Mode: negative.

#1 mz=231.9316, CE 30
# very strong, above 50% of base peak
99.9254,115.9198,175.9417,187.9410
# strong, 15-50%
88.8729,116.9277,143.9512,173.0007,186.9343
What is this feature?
Reads as inorganic or metal-containing ion. tR 9.5 min.

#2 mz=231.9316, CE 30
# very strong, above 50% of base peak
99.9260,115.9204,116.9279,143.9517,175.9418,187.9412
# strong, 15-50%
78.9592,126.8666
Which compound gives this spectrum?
Reads as inorganic or metal-containing ion. tR 9.3 min.

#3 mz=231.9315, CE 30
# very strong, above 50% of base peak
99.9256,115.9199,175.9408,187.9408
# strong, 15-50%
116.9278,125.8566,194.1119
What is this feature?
Reads as inorganic or metal-containing ion. tR 9.7 min.

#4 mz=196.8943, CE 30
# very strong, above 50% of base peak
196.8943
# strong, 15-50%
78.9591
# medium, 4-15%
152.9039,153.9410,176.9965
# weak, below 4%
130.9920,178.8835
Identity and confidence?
Reads as inorganic or metal-containing ion. This scan alone may not settle the call. tR 9.4 min.

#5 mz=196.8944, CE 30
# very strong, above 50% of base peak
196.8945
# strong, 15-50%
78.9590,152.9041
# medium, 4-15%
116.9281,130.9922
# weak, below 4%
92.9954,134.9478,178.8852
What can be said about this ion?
Reads as inorganic or metal-containing ion. This scan alone may not settle the call. tR 9.8 min.

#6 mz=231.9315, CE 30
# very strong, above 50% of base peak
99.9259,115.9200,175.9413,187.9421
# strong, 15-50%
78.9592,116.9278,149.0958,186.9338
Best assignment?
Reads as inorganic or metal-containing ion. tR 9.3 min.

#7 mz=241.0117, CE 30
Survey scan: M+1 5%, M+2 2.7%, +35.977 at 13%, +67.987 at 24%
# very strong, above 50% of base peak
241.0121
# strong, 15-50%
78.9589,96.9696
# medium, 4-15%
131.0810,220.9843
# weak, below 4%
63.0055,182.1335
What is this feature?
Likely formula C6H11O8P ([M-H]-, ion C6H10O8P-). tR 9.2 min.
Structure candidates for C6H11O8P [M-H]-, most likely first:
- 0.12 Inositol cyclic phosphate, O=P1(O)OC2C(O)C(O)C(O)C(O)C2O1
- 0.04 O=C1COP(=O)(O)OCC(O)C(O)C1O
- 0.84 none of these

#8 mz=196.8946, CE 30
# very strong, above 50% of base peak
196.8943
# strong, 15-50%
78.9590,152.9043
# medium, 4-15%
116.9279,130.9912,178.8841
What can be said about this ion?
Reads as inorganic or metal-containing ion. This scan alone may not settle the call. tR 9.8 min.

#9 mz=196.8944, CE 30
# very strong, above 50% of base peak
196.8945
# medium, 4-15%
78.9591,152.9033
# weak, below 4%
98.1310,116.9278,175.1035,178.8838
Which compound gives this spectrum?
Reads as inorganic or metal-containing ion. This scan alone may not settle the call. tR 9.2 min.

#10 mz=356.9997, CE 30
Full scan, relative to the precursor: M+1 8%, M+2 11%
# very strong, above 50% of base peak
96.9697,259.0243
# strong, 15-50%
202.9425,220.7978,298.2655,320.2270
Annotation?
The ion is C6H15O13P2-. This scan alone may not settle the call. tR 9.4 min.

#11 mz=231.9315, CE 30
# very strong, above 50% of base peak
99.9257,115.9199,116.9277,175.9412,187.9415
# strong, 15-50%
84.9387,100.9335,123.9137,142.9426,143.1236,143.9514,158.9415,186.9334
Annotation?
Reads as inorganic or metal-containing ion. tR 9.5 min.

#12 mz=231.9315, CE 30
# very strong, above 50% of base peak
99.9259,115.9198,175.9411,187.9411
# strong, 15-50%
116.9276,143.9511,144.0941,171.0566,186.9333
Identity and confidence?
Reads as inorganic or metal-containing ion. tR 9.1 min.

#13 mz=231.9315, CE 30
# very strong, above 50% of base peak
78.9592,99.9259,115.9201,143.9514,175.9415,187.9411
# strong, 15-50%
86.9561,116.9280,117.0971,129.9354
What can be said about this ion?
Reads as inorganic or metal-containing ion. tR 9.1 min.

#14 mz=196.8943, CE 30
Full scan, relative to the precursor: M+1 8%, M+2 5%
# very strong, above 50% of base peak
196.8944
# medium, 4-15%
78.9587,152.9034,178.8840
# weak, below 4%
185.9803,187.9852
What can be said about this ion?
Reads as inorganic or metal-containing ion. tR 9.3 min.

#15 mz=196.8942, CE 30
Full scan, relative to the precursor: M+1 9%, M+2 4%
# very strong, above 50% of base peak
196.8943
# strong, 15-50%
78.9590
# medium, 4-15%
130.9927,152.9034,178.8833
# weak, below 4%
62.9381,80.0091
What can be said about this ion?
Reads as inorganic or metal-containing ion. This scan alone may not settle the call. tR 9.4 min.

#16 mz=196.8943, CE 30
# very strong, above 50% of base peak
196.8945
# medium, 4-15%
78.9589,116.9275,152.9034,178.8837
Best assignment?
Reads as inorganic or metal-containing ion. This scan alone may not settle the call. tR 9.1 min.

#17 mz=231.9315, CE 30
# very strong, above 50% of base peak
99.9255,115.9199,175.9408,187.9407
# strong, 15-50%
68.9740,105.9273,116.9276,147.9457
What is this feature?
Reads as inorganic or metal-containing ion. tR 9.8 min.

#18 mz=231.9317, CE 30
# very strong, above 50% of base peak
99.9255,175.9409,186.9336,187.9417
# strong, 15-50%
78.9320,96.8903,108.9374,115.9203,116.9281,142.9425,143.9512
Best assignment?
Reads as inorganic or metal-containing ion. tR 9.8 min.

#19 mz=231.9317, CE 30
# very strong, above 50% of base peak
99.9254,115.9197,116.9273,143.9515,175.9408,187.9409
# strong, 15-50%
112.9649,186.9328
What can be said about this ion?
Reads as inorganic or metal-containing ion. tR 9.9 min.

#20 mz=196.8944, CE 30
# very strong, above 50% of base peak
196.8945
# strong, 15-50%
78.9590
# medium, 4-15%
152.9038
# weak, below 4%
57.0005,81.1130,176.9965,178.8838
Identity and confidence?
Reads as inorganic or metal-containing ion. This scan alone may not settle the call. tR 9.1 min.

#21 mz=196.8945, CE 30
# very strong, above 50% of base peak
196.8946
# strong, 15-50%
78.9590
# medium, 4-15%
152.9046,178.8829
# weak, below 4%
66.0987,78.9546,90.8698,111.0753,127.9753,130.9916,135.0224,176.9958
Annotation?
Reads as inorganic or metal-containing ion. tR 9.5 min.

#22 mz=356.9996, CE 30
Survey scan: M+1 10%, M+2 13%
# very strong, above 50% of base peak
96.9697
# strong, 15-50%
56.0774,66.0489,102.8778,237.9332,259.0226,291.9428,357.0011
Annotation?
Reads as inorganic or metal-containing ion. tR 9.3 min.

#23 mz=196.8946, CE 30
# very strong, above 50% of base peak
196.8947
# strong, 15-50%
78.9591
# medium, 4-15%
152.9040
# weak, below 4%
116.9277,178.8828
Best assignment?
Reads as inorganic or metal-containing ion. This scan alone may not settle the call. tR 9.6 min.

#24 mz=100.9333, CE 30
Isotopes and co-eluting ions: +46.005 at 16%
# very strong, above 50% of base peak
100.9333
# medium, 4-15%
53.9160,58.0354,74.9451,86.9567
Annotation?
Reads as inorganic or metal-containing ion. tR 9.4 min.

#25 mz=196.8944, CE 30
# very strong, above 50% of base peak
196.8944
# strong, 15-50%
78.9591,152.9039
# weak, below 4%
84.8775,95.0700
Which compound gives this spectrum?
Reads as inorganic or metal-containing ion. tR 9.7 min.

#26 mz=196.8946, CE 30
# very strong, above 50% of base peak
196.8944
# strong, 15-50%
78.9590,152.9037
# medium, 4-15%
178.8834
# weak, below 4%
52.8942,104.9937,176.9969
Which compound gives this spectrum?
Reads as inorganic or metal-containing ion. This scan alone may not settle the call. tR 9.0 min.

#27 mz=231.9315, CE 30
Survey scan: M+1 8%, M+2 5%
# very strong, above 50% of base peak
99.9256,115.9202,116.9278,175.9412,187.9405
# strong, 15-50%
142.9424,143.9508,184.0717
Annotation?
Reads as inorganic or metal-containing ion. tR 9.0 min.

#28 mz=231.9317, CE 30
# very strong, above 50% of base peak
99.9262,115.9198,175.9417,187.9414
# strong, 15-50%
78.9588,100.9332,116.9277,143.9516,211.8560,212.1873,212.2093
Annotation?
Reads as inorganic or metal-containing ion. tR 9.4 min.

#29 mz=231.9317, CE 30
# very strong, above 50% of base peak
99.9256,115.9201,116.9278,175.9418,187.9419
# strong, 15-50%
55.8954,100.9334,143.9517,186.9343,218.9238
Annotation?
Reads as inorganic or metal-containing ion. tR 9.6 min.

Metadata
MS platform: Thermo Q Exactive HF hybrid Orbitrap
Run type: pooled QC
This injection: material: HEK cells; chromatography: HILIC; XBridge BEH Amide (100 x 2.1mm,2.5um)
Project: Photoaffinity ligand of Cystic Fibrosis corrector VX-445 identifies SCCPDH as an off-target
